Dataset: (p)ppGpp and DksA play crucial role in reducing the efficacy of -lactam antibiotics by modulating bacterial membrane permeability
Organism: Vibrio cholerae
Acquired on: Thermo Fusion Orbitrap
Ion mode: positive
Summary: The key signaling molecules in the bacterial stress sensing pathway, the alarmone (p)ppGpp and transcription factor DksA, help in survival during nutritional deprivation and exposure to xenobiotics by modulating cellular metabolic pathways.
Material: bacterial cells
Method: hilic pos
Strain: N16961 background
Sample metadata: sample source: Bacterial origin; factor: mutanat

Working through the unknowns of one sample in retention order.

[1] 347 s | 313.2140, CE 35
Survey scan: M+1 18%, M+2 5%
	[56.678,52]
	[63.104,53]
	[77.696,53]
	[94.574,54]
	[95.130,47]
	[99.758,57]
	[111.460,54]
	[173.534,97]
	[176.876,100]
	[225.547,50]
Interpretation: Composition C16H34KO3+; not identified further. This ion alone may not settle the call. Some main peaks are unassigned, so the spectrum may be mixed.

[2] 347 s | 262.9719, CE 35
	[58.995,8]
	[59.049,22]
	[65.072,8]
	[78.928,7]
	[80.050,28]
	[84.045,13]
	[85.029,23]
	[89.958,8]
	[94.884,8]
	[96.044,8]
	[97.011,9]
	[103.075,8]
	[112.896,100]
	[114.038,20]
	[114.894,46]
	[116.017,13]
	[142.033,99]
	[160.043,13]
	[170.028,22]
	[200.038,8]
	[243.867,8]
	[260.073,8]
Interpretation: Not annotated. The spectrum may be mixed.

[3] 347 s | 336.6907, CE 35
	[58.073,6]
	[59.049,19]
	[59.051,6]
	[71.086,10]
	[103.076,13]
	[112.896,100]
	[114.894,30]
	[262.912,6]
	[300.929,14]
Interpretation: Reads as inorganic or metal-containing ion. The spectrum may be mixed.

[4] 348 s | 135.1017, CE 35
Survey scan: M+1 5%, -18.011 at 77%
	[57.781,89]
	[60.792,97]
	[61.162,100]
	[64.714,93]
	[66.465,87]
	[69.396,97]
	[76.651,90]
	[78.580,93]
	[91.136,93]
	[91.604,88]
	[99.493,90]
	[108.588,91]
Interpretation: Composition C6H15O3+; not identified further. A better scan would help confirm this. Some main peaks are unassigned, so the spectrum may be mixed.

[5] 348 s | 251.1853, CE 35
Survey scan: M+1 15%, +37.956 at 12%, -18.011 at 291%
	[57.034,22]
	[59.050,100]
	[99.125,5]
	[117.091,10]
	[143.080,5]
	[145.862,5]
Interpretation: Fragments: 59.050 C3H7O+, 57.034 C3H5O+. Tentatively Tetrapropylene glycol, CC(O)COC(C)COC(C)COC(C)CO or a related isomer (C12H26O5, [M+H]+). Likely class: Organooxygen compounds.
Ranked candidates for C12H26O5 [M+H]+: 38% Tetrapropylene glycol, CC(O)COC(C)COC(C)COC(C)CO; 7% CC(O)COCC(C)OC(C)COCC(C)O; 6% 1-[2-[2-(2-hydroxypropoxy)propoxy]propoxy]propan-2-ol, CC(O)COCC(C)OCC(C)OCC(C)O; 4% 3-[3-[3-(3-hydroxypropoxy)propoxy]propoxy]propan-1-ol, OCCCOCCCOCCCOCCCO; 45% something else

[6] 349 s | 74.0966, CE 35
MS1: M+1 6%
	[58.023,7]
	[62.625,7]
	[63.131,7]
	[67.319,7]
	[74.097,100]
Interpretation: Composition C4H12N+; not identified further. A better scan would help confirm this.

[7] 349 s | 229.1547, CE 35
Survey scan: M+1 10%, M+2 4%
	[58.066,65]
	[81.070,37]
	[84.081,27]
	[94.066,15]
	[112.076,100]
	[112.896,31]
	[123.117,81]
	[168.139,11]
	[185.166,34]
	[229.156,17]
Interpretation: Peaks explained: 185.166 C10H21N2O+, 123.117 C9H15+, 112.076 C6H10NO+, 84.081 C5H10N+, 81.070 C6H9+, 58.066 C3H8N+. [M+H]+ of C11H20N2O3; best candidate, uncertain: CC1(C)CC(NC(=O)C(=O)O)CC(C)(C)N1.
Ranked candidates for C11H20N2O3 [M+H]+: 55% CC1(C)CC(NC(=O)C(=O)O)CC(C)(C)N1; 45% something else

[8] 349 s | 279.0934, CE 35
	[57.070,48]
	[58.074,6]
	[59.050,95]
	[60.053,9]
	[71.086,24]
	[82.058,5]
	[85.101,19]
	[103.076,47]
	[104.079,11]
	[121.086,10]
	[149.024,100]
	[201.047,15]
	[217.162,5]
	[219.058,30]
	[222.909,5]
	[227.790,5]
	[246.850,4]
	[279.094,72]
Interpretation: Best ion formula, uncertain: C18H16OP+. The spectrum may be mixed.

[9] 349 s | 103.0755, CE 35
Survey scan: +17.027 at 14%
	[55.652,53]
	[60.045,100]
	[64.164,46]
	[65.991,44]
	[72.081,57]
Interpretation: Likely formula C5H10O2 ([M+H]+, ion C5H11O2+). Some main peaks are unassigned, so the spectrum may be mixed.

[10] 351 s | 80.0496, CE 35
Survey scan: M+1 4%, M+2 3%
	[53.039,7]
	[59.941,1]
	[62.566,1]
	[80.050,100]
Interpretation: Composition C5H6N+; not identified further.

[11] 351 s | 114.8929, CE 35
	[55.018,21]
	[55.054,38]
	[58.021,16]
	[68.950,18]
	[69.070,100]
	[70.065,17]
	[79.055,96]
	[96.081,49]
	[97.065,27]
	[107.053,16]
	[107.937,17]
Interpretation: No confident match or formula.

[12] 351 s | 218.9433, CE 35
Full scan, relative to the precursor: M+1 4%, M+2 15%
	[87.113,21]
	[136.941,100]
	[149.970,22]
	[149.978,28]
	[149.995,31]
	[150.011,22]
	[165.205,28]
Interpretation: Reads as inorganic or metal-containing ion.

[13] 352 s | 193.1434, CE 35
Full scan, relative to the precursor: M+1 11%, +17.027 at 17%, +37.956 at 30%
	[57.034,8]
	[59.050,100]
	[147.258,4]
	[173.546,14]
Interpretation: Peaks explained: 59.050 C3H7O+, 57.034 C3H5O+. Composition C9H21O4+; not identified further.
Ranked candidates for C9H20O4 [M+H]+: 30% 2-[2-(2-hydroxypropoxy)propoxy]propan-1-ol, CC(O)COC(C)COC(C)CO; 3% CC(CO)OCCCOCCCO (in silico); 67% something else

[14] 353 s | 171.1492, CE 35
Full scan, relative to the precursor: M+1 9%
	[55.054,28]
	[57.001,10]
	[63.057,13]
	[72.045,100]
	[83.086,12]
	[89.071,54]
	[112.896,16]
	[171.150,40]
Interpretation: Assigned ions: 89.071 C3H9N2O+, 83.086 C6H11+, 72.045 C3H6NO+, 55.054 C4H7+. [M+H]+ of C9H18N2O; best candidate, uncertain: 3-Cyclohexyl-1,1-dimethylurea, CN(C)C(=O)NC1CCCCC1.
Ranked candidates for C9H18N2O [M+H]+: 59% 3-Cyclohexyl-1,1-dimethylurea, CN(C)C(=O)NC1CCCCC1; 5% N,N,4,4,6-pentamethyl-5,6-dihydro-1,3-oxazin-2-amine, CC1CC(C)(C)N=C(N(C)C)O1; 36% something else

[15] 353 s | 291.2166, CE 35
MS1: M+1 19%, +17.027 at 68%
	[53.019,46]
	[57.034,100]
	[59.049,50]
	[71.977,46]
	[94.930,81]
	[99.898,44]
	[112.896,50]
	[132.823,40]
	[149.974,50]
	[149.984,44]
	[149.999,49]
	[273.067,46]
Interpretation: Best ion formula, uncertain: C15H31O5+. A better scan would help confirm this. Some main peaks are unassigned, so the spectrum may be mixed.
